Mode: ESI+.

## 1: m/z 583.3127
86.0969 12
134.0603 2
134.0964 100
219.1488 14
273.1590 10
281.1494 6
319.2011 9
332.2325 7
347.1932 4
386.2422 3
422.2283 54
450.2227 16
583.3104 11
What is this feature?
Likely formula C31H42N4O7 ([M+H]+, ion C31H43N4O7+). (p = 0.89). Retention 4.6 min.
Assigned peaks: 86.0969 = C5H12N+; 134.0964 = C9H12N+; 219.1488 = C13H19N2O+; 273.1590 = C16H21N2O2+; 281.1494 = C14H21N2O4+; 319.2011 = C18H27N2O3+; 332.2325 = C19H30N3O2+; 422.2283 = C21H32N3O6+; 450.2227 = C22H32N3O7+; 583.3104 = C31H43N4O7+ (precursor)

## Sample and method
Source: Aglaonema commutatum
Mass spectrometer: Orbitrap Fusion
Material: stem
Setting: botanical garden, adult live plants
Project: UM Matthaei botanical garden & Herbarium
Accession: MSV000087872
